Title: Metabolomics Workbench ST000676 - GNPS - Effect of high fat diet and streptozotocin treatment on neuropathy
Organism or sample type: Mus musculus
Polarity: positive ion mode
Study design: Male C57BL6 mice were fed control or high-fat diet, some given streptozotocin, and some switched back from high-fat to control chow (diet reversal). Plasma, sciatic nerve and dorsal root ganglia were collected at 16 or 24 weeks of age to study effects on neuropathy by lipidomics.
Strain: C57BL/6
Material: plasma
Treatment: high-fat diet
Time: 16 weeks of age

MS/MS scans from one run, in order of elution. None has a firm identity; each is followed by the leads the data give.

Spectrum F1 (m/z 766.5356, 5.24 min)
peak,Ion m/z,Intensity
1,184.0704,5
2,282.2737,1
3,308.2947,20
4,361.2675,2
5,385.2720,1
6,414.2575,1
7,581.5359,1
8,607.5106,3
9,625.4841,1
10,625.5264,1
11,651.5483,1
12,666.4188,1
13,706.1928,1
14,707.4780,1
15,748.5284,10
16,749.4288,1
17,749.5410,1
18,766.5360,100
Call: Fragment formulas: 748.5284 C43H75NO7P+, 308.2947 C20H38NO+. Tentative composition C43H77NO8P+.

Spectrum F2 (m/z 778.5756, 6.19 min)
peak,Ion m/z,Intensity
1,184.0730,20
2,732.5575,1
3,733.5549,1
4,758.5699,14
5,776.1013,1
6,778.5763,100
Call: Fragments: 733.5549 C44H78O6P+, 184.0730 C5H15NO4P+. Tentative composition C45H81NO7P+.

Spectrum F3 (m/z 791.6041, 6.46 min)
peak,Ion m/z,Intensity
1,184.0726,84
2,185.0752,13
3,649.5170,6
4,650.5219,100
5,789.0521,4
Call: Tentative composition C46H84N2O6P+. Another ion of the same compound would help confirm this.

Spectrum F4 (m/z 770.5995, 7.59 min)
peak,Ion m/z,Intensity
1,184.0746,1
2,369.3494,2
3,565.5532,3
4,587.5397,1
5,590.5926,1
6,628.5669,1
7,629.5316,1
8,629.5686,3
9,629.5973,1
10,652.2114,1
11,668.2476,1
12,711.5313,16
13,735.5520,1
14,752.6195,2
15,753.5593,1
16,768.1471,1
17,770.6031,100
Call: A weak lead: PC O-34:0, C42H86NO7P, [M+Na]+. A better scan would help confirm this.

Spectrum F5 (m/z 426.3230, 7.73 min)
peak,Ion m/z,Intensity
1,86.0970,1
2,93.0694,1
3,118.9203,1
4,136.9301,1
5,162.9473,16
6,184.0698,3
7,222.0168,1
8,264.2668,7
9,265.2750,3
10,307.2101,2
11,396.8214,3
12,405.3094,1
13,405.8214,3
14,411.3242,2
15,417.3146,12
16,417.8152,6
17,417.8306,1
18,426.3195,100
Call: By mass alone: 93.0694 C7H9+, 86.0970 C5H12N+.

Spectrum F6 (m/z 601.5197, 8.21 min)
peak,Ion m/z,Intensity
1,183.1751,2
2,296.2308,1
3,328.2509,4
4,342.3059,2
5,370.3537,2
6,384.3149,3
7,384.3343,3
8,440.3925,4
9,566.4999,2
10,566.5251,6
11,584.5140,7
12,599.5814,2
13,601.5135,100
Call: Tentative composition C37H70NaO4+.

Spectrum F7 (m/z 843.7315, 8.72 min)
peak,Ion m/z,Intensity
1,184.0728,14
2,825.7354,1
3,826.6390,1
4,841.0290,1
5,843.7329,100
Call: Probably SM 44:1;O2, C49H99N2O6P, as [M+H]+.

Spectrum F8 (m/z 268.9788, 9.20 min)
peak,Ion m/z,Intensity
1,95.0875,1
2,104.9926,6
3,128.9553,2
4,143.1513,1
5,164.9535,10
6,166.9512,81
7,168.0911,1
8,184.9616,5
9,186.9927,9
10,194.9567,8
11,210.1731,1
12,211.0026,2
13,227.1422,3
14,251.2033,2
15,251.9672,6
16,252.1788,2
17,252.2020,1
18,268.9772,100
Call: Reads as inorganic or metal-containing ion.
